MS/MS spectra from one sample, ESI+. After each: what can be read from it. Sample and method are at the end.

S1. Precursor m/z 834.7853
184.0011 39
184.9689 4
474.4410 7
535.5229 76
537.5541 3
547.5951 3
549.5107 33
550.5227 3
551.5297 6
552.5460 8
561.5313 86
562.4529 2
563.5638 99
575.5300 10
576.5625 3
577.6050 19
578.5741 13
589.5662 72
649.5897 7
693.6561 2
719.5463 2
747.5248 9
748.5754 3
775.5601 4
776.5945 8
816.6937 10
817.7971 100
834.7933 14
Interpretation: Best ion formula, uncertain: C53H104NO5+. This scan alone may not settle the call. RT 4179 s.

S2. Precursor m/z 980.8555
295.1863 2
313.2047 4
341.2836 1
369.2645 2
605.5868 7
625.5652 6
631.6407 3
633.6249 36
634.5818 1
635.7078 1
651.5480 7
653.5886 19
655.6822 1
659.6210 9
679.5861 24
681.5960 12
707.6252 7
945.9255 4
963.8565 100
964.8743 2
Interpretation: Best ion formula, uncertain: C63H114NO6+. This scan alone may not settle the call. RT 4203 s.
Annotated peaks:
- 963.8565: C63H113NO5+•

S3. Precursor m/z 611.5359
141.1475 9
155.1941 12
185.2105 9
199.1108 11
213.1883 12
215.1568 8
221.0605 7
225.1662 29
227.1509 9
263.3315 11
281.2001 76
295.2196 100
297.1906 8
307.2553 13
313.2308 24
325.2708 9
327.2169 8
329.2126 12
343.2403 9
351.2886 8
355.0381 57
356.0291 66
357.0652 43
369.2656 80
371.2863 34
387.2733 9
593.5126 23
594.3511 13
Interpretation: Best ion formula, uncertain: C41H71O3+. Some main peaks are unassigned, so the spectrum may be mixed. RT 4181 s.

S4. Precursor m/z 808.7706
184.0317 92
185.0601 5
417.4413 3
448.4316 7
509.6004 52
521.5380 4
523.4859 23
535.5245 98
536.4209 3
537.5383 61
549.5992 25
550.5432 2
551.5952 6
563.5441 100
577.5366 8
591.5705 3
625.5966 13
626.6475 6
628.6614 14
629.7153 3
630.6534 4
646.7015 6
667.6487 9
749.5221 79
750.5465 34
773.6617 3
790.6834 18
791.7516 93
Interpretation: Best ion formula, uncertain: C51H102NO5+. RT 4194 s.

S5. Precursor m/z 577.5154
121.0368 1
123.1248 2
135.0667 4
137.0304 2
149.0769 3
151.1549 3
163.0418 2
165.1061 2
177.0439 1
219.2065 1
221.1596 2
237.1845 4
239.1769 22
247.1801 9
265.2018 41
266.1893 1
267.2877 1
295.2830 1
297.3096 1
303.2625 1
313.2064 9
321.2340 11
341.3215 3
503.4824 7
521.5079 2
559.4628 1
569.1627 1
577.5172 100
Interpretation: Ion formula C37H69O4+; adduct and structure open. This scan alone may not settle the call. RT 4187 s.

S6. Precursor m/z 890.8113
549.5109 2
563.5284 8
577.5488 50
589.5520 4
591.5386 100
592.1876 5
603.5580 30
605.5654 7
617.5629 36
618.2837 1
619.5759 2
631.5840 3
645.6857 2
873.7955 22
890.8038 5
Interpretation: Best ion formula, uncertain: C56H108NO6+. RT 4165 s.

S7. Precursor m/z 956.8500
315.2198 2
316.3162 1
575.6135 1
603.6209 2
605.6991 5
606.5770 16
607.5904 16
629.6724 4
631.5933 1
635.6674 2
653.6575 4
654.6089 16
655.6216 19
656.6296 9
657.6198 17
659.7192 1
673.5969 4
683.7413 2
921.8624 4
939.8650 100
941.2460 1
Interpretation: Best ion formula, uncertain: C61H112NO6+. What was isolated is the M+2 isotope of that ion. RT 4191 s.

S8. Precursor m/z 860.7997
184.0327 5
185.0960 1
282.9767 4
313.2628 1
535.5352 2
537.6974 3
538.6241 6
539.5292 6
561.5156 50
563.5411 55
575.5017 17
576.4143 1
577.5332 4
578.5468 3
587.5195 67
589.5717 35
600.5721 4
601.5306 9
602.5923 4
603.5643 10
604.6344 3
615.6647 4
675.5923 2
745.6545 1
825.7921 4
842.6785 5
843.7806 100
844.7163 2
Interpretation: Best ion formula, uncertain: C55H106NO5+. RT 4190 s.

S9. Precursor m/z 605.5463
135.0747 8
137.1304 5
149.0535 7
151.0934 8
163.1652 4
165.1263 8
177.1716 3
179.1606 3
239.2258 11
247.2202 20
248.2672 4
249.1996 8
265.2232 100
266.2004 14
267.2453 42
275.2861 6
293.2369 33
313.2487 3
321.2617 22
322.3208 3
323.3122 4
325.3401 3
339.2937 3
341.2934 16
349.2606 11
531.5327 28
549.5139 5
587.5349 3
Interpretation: Ion formula C39H73O4+; adduct and structure open. This scan alone may not settle the call. RT 4202 s.

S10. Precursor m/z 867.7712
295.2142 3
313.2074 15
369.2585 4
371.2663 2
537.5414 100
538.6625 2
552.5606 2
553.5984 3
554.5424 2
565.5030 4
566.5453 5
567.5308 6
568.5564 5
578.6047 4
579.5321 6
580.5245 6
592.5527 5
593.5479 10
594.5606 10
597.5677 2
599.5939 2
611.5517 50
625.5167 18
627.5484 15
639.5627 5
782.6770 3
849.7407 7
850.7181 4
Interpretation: Best ion formula, uncertain: C57H103O5+. This scan alone may not settle the call. RT 4188 s.

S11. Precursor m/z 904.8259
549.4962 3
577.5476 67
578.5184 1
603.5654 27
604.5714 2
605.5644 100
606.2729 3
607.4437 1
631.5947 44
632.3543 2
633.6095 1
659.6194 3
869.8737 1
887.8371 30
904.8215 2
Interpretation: Best ion formula, uncertain: C57H110NO6+. This scan alone may not settle the call. RT 4200 s.

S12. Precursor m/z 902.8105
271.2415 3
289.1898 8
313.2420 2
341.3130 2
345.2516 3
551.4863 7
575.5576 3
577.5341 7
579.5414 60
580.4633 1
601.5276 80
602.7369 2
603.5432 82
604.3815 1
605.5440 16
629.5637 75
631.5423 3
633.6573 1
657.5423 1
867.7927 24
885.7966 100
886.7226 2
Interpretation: Best ion formula, uncertain: C57H108NO6+. This scan alone may not settle the call. RT 4185 s.

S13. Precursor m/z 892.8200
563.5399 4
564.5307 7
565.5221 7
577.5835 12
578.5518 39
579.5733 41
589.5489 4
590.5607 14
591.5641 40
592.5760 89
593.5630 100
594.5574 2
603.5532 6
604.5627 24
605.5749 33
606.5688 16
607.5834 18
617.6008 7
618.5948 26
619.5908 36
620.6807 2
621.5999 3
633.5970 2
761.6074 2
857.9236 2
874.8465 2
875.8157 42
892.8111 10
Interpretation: Best ion formula, uncertain: C56H108NO6+. What was isolated is the M+2 isotope of that ion. RT 4177 s.

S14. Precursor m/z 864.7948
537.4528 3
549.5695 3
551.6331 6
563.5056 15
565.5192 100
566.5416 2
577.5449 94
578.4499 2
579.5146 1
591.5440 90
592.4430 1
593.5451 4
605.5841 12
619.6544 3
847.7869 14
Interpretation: Best ion formula, uncertain: C54H106NO6+. This scan alone may not settle the call. RT 4171 s.

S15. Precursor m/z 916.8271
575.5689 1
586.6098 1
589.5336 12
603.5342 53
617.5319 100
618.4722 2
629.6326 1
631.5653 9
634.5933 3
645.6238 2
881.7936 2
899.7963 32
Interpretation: Best ion formula, uncertain: C58H110NO6+. RT 4164 s.
Annotated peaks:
- 603.5342: C39H71O4+
- 617.5319: C39H71NO4+•
- 631.5653: C41H75O4+

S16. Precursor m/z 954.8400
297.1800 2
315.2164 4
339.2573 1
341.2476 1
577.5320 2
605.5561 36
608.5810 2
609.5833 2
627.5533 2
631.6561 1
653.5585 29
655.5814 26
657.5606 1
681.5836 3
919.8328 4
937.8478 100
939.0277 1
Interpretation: Best ion formula, uncertain: C61H112NO6+. RT 4186 s.

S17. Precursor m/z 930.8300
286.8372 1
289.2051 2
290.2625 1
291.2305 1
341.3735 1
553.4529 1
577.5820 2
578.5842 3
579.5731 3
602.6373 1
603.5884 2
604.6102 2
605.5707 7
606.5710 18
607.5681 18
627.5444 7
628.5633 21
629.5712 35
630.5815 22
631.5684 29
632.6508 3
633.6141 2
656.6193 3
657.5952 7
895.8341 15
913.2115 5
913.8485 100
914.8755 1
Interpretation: Best ion formula, uncertain: C59H110NO6+. What was isolated is the M+2 isotope of that ion. RT 4175 s.

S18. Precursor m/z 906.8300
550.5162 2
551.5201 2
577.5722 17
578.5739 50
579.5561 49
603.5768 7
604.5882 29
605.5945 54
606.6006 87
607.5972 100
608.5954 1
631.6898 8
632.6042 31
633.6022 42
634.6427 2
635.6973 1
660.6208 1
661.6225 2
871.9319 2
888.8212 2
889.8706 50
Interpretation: Best ion formula, uncertain: C57H110NO6+. What was isolated is the M+2 isotope of that ion. RT 4205 s.

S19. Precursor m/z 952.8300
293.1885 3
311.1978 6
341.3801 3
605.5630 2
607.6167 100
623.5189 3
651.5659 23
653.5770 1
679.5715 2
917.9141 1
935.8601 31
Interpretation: Best ion formula, uncertain: C61H110NO6+. RT 4196 s.
Annotated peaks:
- 311.1978: C21H27O2+
- 607.6167: C44H79+
- 651.5659: C44H75O3+

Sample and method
Organism: Homo sapiens
MS platform: LTQ Orbitrap Velos
Preparation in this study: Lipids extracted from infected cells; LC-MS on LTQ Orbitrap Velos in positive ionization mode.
This injection: strain: 2B4; dose: MOI 5; treatment: mock infection; method: lipidomics, positive ionization, LTQ Orbitrap Velos; material: cells; time: 48 h post-infection
Dataset: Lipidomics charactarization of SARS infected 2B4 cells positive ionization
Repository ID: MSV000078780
